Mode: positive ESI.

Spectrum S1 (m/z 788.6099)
strong (>30%): 257.2476 [C16H33O2+] 89.0599 [C4H9O2+] 85.1014 [C6H13+]
medium (5-30%): 788.6100 [C40H86NO13+ precursor] 283.1751 [C12H27O7+] 199.2058 [C13H27O+] 177.1123 [C8H17O4+] 141.1639 [C10H21+] 133.0861 [C6H13O3+] 117.0911 [C6H13O2+] 101.0963 [C6H13O+] 99.1170 [C7H15+] 87.0442 [C4H7O2+]
weak (<5%): 447.3474 315.2896 83.0857 [C6H11+]
Annotation: Likely formula C40H82O13 ([M+NH4]+, ion C40H86NO13+). It comes off at 5.8 min.
Candidates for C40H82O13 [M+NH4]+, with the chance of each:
  22% CCCCCCCCCCOCC(C)OCC(C)OCC(C)OCC(C)OCC(C)OCC(C)OCCOCCOCCOCCOCCOCCO (in silico)
  78% none of these

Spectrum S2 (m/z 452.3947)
strong (>30%): 435.3684 [C24H51O6+] 133.0860 89.0599 85.1014 [C6H13+]
medium (5-30%): 285.2782 257.2476 239.1491 [C10H23O6+] 199.2058 [C13H27O+] 195.1228 [C8H19O5+] 177.1123 151.0968 [C6H15O4+] 117.0912 [C6H13O2+] 103.0756 [C5H11O2+] 99.1169 [C7H15+] 97.1013 [C7H13+]
weak (<5%): 227.2365 [C15H31O+] 141.1640 [C10H21+] 127.1479 113.1325 [C8H17+] 111.1169 83.0858 [C6H11+]
Annotation: Tentatively CCCCCCCCCCCCCCOCCOCCOCCOCCOCCO or a related isomer (C24H50O6, [M+NH4]+). Likely class: Organooxygen compounds. It comes off at 5.7 min.

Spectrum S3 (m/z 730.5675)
strong (>30%): 173.1538 [C10H21O2+] 117.0911 [C6H13O2+] 115.1119 [C7H15O+]
medium (5-30%): 231.1957 [C13H27O3+] 175.1330 [C9H19O3+] 133.0860 [C6H13O3+] 115.0755 [C6H11O2+] 103.0391 [C4H7O3+] 101.0962 [C6H13O+] 89.0599 [C4H9O2+] 85.1014 [C6H13+]
weak (<5%): 730.5655 [C37H80NO12+ precursor] 447.3469 233.1751 [C12H25O4+] 177.1123 159.1381 99.0807 97.1012 87.0442 [C4H7O2+]
Annotation: Tentatively CCCCCCCCCCCCCCCOCCOCCOCCOCCOCCOCCOCCOCCOCCOCCOCCO or a related isomer (C37H76O12, [M+NH4]+). Likely class: Organooxygen compounds. A better scan would help confirm this. It comes off at 5.6 min.
Candidates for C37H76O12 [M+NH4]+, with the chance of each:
  33% CCCCCCCCCCCCCCCOCCOCCOCCOCCOCCOCCOCCOCCOCCOCCOCCO
  67% none of these

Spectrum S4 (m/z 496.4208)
strong (>30%): 257.2476 [C16H33O2+] 89.0599 85.1014 [C6H13+]
medium (5-30%): 479.3943 [C26H55O7+] 283.1749 [C12H27O7+] 205.1437 [C10H21O4+] 199.2058 [C13H27O+] 147.1018 [C7H15O3+] 141.1639 [C10H21+] 133.0860 117.0911 [C6H13O2+] 99.1169 [C7H15+]
weak (<5%): 223.1546 101.0962 [C6H13O+] 83.0858
Annotation: Likely formula C26H54O7 ([M+NH4]+, ion C26H58NO7+). A better scan would help confirm this. It comes off at 5.7 min.
Candidates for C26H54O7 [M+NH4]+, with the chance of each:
  28% 3,6,9,12,15,18-Hexaoxadotriacontan-1-ol, CCCCCCCCCCCCCCOCCOCCOCCOCCOCCOCCO
  5% CCCCCCCCCCCCC(C)OCCOCCOCCOCCOCCOCCO (in silico)
  67% none of these

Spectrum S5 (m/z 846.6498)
strong (>30%): 173.1538 [C10H21O2+] 117.0911 [C6H13O2+] 115.1119 [C7H15O+]
medium (5-30%): 447.3463 [C28H47O4+] 233.1752 [C12H25O4+] 231.1958 [C13H27O3+] 175.1331 [C9H19O3+] 159.1382 [C9H19O2+] 115.0755 [C6H11O2+] 103.0391 [C4H7O3+] 101.0962 [C6H13O+] 87.0442 [C4H7O2+] 85.1014 [C6H13+]
weak (<5%): 846.6412 133.0860 [C6H13O3+] 99.0805 97.1013 [C7H13+] 89.0599 [C4H9O2+]
Annotation: Likely formula C43H88O14 ([M+NH4]+, ion C43H92NO14+). Likely class: Organooxygen compounds. It comes off at 5.8 min.
Candidates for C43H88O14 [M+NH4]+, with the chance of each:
  17% CCCCOCC(C)OCC(C)OCC(C)OCC(C)OCC(C)OCC(C)OCC(C)OCC(C)OCC(C)OCC(C)OCC(C)OCC(C)OCC(C)O (in silico)
  9% CCCCOC(C)COC(C)COC(C)COC(C)COC(C)COC(C)COC(C)COC(C)COC(C)COC(C)COC(C)COC(C)COC(C)CO
  74% none of these

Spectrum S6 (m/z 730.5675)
strong (>30%): 257.2476 [C16H33O2+] 89.0599 [C4H9O2+] 85.1014 [C6H13+]
medium (5-30%): 730.5684 [C37H80NO12+ precursor] 283.1750 [C12H27O7+] 199.2059 [C13H27O+] 177.1124 [C8H17O4+] 141.1640 [C10H21+] 133.0861 [C6H13O3+] 117.0911 [C6H13O2+] 99.1169 [C7H15+] 87.0442 [C4H7O2+]
weak (<5%): 447.3469 341.2176 315.2894 101.0963 [C6H13O+] 83.0858 [C6H11+]
Annotation: Best ion formula, uncertain: C37H80NO12+. The call may need more than this one scan. It comes off at 5.7 min.
Candidates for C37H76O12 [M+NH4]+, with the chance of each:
  22% CCCCCCCCCCCCCCCOCCOCCOCCOCCOCCOCCOCCOCCOCCOCCOCCO
  78% none of these

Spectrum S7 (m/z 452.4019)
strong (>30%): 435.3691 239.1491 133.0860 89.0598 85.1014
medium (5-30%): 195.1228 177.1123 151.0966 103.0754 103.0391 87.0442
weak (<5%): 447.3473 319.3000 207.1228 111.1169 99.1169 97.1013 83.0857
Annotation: Fragments with one fitting formula: 103.0391 C4H7O3+, 89.0598 C4H9O2+, 87.0442 C4H7O2+, 85.1014 C6H13+. Often a marker: 89.0598 (polyethylene glycol unit); isomers are possible. No confident formula. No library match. It comes off at 5.6 min.

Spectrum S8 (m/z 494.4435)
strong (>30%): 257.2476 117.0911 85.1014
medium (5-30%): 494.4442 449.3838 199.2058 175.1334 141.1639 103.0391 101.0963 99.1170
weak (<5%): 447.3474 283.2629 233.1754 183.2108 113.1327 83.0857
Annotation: Mass differences fit C2H7N to 449.3838. Fragments with one fitting formula: 141.1639 C10H21+, 103.0391 C4H7O3+, 99.1170 C7H15+, 85.1014 C6H13+. No confident formula. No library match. It comes off at 5.8 min.

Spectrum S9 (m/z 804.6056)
strong (>30%): 133.0860 [C6H13O3+] 89.0599 [C4H9O2+] 85.1014 [C6H13+]
medium (5-30%): 804.6048 [C40H86NO14+ precursor] 415.2544 [C18H39O10+] 257.2476 [C16H33O2+] 199.2057 [C13H27O+] 177.1123 [C8H17O4+] 141.1639 [C10H21+] 117.0911 [C6H13O2+] 99.1169 [C7H15+] 87.0442 [C4H7O2+]
weak (<5%): 447.3474 131.0705 101.0962 83.0858 [C6H11+]
Annotation: Likely formula C40H82O14 ([M+NH4]+, ion C40H86NO14+). Likely class: Organooxygen compounds. It comes off at 5.6 min.
Candidates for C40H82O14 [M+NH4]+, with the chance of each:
  22% CCCCCCCCCCOCC(C)OCC(C)OCC(C)OCC(C)OCCOCCOCCOCCOCCOCCOCCOCCOCCO (in silico)
  78% none of these

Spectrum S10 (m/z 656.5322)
strong (>30%): 85.1014 [C6H13+]
medium (5-30%): 656.5306 [C34H74NO10+ precursor] 447.3476 315.2898 [C19H39O3+] 257.2476 [C16H33O2+] 199.2058 [C13H27O+] 141.1638 [C10H21+] 133.0861 117.0911 [C6H13O2+] 101.0962 [C6H13O+] 99.1170 [C7H15+] 89.0599 83.0858 [C6H11+]
weak (<5%): 283.1749 191.1280 175.1332 159.1383 115.0755 [C6H11O2+] 111.1170 103.0755 [C5H11O2+] 97.1013 87.0443
Annotation: Likely formula C34H70O10 ([M+NH4]+, ion C34H74NO10+). Likely class: Organooxygen compounds. It comes off at 5.8 min.
Candidates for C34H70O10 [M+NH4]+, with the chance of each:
  21% CCCCCCCCCCOCC(C)OCC(C)OCC(C)OCC(C)OCC(C)OCC(C)OCCOCCOCCO (in silico)
  79% none of these

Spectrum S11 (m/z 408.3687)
strong (>30%): 85.1014 [C6H13+]
medium (5-30%): 391.3424 [C22H47O5+] 257.2476 199.2058 [C13H27O+] 141.1639 [C10H21+] 117.0911 [C6H13O2+] 99.1170 [C7H15+]
weak (<5%): 83.0858
Annotation: Tentatively 2-[2-[2-(2-tetradecoxyethoxy)ethoxy]ethoxy]ethanol, CCCCCCCCCCCCCCOCCOCCOCCOCCO or a related isomer (C22H46O5, [M+NH4]+). Likely class: Organooxygen compounds. It comes off at 5.7 min.
Candidates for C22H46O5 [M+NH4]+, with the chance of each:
  25% CCCCCCCCCCOCC(C)OCC(C)OCC(C)OCC(C)O
  14% 2-[2-[2-(2-tetradecoxyethoxy)ethoxy]ethoxy]ethanol, CCCCCCCCCCCCCCOCCOCCOCCOCCO
  10% 1-[2-[2-[2-(2-butoxyethoxy)ethoxy]ethoxy]ethoxy]decane, CCCCCCCCCCOCCOCCOCCOCCOCCCC
  51% none of these

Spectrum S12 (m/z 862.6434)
strong (>30%): 133.0860 [C6H13O3+] 89.0599 [C4H9O2+] 85.1014 [C6H13+]
medium (5-30%): 862.6458 [C43H92NO15+ precursor] 447.3472 [C28H47O4+] 415.2542 [C18H39O10+] 257.2476 [C16H33O2+] 199.2060 [C13H27O+] 177.1124 [C8H17O4+] 141.1638 [C10H21+] 117.0911 [C6H13O2+] 99.1170 [C7H15+] 87.0442 [C4H7O2+]
weak (<5%): 315.2904 131.0702 101.0961 83.0857
Annotation: Likely formula C43H88O15 ([M+NH4]+, ion C43H92NO15+). Likely class: Organooxygen compounds. It comes off at 5.7 min.
Candidates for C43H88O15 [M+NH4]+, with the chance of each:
  22% CCCCCCCCCCOCC(C)OCC(C)OCC(C)OCC(C)OCC(C)OCCOCCOCCOCCOCCOCCOCCOCCOCCO (in silico)
  78% none of these

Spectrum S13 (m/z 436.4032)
strong (>30%): 391.3423 [C22H47O5+] 117.0911 [C6H13O2+] 85.1014 [C6H13+]
medium (5-30%): 257.2477 237.1334 199.2057 [C13H27O+] 183.2109 [C13H27+] 141.1638 [C10H21+] 121.0499 [C4H9O4+] 113.1325 [C8H17+] 113.0962 [C7H13O+] 103.0391 [C4H7O3+] 99.1169 [C7H15+] 89.0598 87.0443 [C4H7O2+]
weak (<5%): 436.4015 [C24H54NO5+ precursor] 195.1232 [C8H19O5+] 179.0912 133.0860 127.1484 83.0858
Annotation: Likely formula C24H50O5 ([M+NH4]+, ion C24H54NO5+). A better scan would help confirm this. It comes off at 5.7 min.
Candidates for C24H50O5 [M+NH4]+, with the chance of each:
  32% 2-[2-[2-(2-hexadecoxyethoxy)ethoxy]ethoxy]ethanol, CCCCCCCCCCCCCCCCOCCOCCOCCOCCO
  68% none of these

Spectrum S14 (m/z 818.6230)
strong (>30%): 133.0860 [C6H13O3+] 89.0599 [C4H9O2+] 85.1014 [C6H13+]
medium (5-30%): 818.6221 [C41H88NO14+ precursor] 447.3470 [C28H47O4+] 371.2281 [C16H35O9+] 257.2476 [C16H33O2+] 199.2058 [C13H27O+] 177.1123 [C8H17O4+] 141.1638 [C10H21+] 117.0911 [C6H13O2+] 99.1170 [C7H15+] 87.0442 [C4H7O2+]
weak (<5%): 459.2802 285.2790 [C18H37O2+] 227.2372 [C15H31O+] 183.2105 [C13H27+] 131.0705 [C6H11O3+] 113.1326 [C8H17+] 101.0962 [C6H13O+] 97.1013 83.0858
Annotation: Likely formula C41H84O14 ([M+NH4]+, ion C41H88NO14+). It comes off at 5.7 min.
Candidates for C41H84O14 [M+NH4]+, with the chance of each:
  50% CCCCCCCCCCCCCCCOCCOCCOCCOCCOCCOCCOCCOCCOCCOCCOCCOCCOCCO
  50% none of these

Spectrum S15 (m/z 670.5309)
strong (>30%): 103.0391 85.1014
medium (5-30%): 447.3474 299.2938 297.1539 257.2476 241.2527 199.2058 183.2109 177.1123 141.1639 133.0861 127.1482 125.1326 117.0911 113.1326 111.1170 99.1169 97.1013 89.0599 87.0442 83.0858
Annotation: Fragments with one fitting formula: 141.1639 C10H21+, 127.1482 C9H19+, 125.1326 C9H17+, 113.1326 C8H17+, 111.1170 C8H15+, 103.0391 C4H7O3+, 99.1169 C7H15+, 97.1013 C7H13+, 89.0599 C4H9O2+, 87.0442 C4H7O2+, 85.1014 C6H13+, 83.0858 C6H11+. Often a marker: 89.0599 (polyethylene glycol unit); isomers are possible. No confident formula. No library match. It comes off at 5.7 min.

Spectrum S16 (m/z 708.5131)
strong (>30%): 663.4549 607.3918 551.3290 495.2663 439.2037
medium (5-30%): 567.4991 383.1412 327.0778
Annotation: Best ion formula, uncertain: C37H75NO9P+. A better scan would help confirm this. It comes off at 5.8 min.

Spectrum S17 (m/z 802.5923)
strong (>30%): 103.0391 [C4H7O3+] 89.0599 [C4H9O2+] 85.1014 [C6H13+]
medium (5-30%): 802.5942 [C40H84NO14+ precursor] 447.3466 429.2337 [C18H37O11+] 299.2943 [C19H39O2+] 257.2471 [C16H33O2+] 241.2529 [C16H33O+] 191.0918 [C8H15O5+] 183.2110 [C13H27+] 177.1124 [C8H17O4+] 147.0655 [C6H11O4+] 133.0861 [C6H13O3+] 131.0703 [C6H11O3+] 127.1483 [C9H19+] 117.0912 [C6H13O2+] 113.1327 [C8H17+] 111.1168 [C8H15+] 101.0963 [C6H13O+] 99.1170 [C7H15+] 87.0443 [C4H7O2+]
Annotation: Tentatively CCCCCCCCCCCCCCCCOCCOCCOCCOCCOCCOCCOCCOCCOCCOCCOCCOCC(=O)O or a related isomer (C40H80O14, [M+NH4]+). It comes off at 5.8 min.
Candidates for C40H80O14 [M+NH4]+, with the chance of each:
  57% CCCCCCCCCCCCCCCCOCCOCCOCCOCCOCCOCCOCCOCCOCCOCCOCCOCC(=O)O
  43% none of these

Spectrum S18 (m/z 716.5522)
strong (>30%): 257.2475 [C16H33O2+] 133.0860 [C6H13O3+] 89.0599 [C4H9O2+] 85.1014 [C6H13+]
medium (5-30%): 716.5527 [C36H78NO12+ precursor] 327.2014 [C14H31O8+] 199.2058 [C13H27O+] 177.1123 [C8H17O4+] 141.1639 [C10H21+] 117.0911 [C6H13O2+] 99.1169 [C7H15+] 87.0442 [C4H7O2+]
weak (<5%): 447.3477 385.2436 221.1388 101.0962 83.0858
Annotation: Likely formula C36H74O12 ([M+NH4]+, ion C36H78NO12+). It comes off at 5.6 min.
Candidates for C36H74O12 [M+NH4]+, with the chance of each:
  18% CCCCCCCCCCOCC(C)OCC(C)OCC(C)OCC(C)OCCOCCOCCOCCOCCOCCOCCO (in silico)
  82% none of these

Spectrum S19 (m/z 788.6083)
strong (>30%): 173.1538 [C10H21O2+] 117.0911 [C6H13O2+] 115.1118 [C7H15O+]
medium (5-30%): 447.3474 233.1750 [C12H25O4+] 231.1957 [C13H27O3+] 175.1329 [C9H19O3+] 133.0860 [C6H13O3+] 115.0754 [C6H11O2+] 103.0391 [C4H7O3+] 101.0962 [C6H13O+] 89.0598 [C4H9O2+] 87.0442 [C4H7O2+] 85.1013 [C6H13+]
weak (<5%): 788.6022 [C40H86NO13+ precursor] 159.1384 99.0806 [C6H11O+] 97.1012
Annotation: Likely formula C40H82O13 ([M+NH4]+, ion C40H86NO13+). Likely class: Organooxygen compounds. It comes off at 5.7 min.
Candidates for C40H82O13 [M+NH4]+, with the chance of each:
  49% CCCCOCC(C)OCC(C)OCC(C)OCC(C)OCC(C)OCC(C)OCC(C)OCC(C)OCC(C)OCC(C)OCC(C)OCC(C)O
  15% CCCCOC(C)COC(C)COC(C)COC(C)COC(C)COC(C)COC(C)COC(C)COC(C)COC(C)COC(C)COC(C)CO
  36% none of these

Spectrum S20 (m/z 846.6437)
strong (>30%): 89.0599 [C4H9O2+] 85.1014 [C6H13+]
medium (5-30%): 846.6560 [C43H92NO14+ precursor] 447.3471 [C28H47O4+] 257.2479 [C16H33O2+] 199.2059 [C13H27O+] 177.1122 [C8H17O4+] 173.1538 [C10H21O2+] 133.0861 [C6H13O3+] 117.0912 [C6H13O2+] 115.1119 [C7H15O+] 115.0756 [C6H11O2+] 111.1169 [C8H15+] 101.0963 [C6H13O+] 99.1171 [C7H15+] 87.0442 [C4H7O2+] 83.0858 [C6H11+]
weak (<5%): 315.2898 [C19H39O3+] 175.1332 [C9H19O3+] 141.1636 [C10H21+] 103.0392 [C4H7O3+] 97.1011 [C7H13+]
Annotation: Likely formula C43H88O14 ([M+NH4]+, ion C43H92NO14+). Likely class: Organooxygen compounds. It comes off at 5.9 min.

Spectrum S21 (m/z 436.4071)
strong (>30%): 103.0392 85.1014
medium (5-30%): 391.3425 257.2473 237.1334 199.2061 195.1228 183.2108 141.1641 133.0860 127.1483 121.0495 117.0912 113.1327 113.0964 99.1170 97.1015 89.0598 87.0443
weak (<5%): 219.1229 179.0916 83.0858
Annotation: Fragments with one fitting formula: 141.1641 C10H21+, 127.1483 C9H19+, 113.1327 C8H17+, 103.0392 C4H7O3+, 99.1170 C7H15+, 97.1015 C7H13+, 89.0598 C4H9O2+, 87.0443 C4H7O2+, 85.1014 C6H13+. Often a marker: 89.0598 (polyethylene glycol unit); isomers are possible. No confident formula. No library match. It comes off at 5.7 min.

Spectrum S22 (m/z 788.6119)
strong (>30%): 133.0860 [C6H13O3+] 89.0599 [C4H9O2+] 85.1014 [C6H13+]
medium (5-30%): 788.6110 [C40H86NO13+ precursor] 447.3470 371.2274 [C16H35O9+] 285.2785 [C18H37O2+] 257.2475 [C16H33O2+] 227.2372 [C15H31O+] 199.2058 [C13H27O+] 177.1124 [C8H17O4+] 117.0911 [C6H13O2+] 113.1326 [C8H17+] 99.1169 [C7H15+] 87.0443 [C4H7O2+]
weak (<5%): 283.1739 [C12H27O7+] 183.2112 169.1953 [C12H25+] 127.1484 [C9H19+] 111.1172 [C8H15+] 101.0963 [C6H13O+] 97.1012 [C7H13+]
Annotation: Likely formula C40H82O13 ([M+NH4]+, ion C40H86NO13+). It comes off at 5.8 min.
Candidates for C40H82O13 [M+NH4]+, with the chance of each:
  22% CCCCCCCCCCOCC(C)OCC(C)OCC(C)OCC(C)OCC(C)OCC(C)OCCOCCOCCOCCOCCOCCO (in silico)
  78% none of these

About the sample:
Sample origin: Amycolatopsis
MS platform: Q-Exactive
Study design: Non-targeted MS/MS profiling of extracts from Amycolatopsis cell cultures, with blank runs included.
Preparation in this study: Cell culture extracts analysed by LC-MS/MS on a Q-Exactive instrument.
Material: cell culture extract
Method: Q-Exactive LC-MS/MS
Study: Amycolatopsis Extracts
Accession: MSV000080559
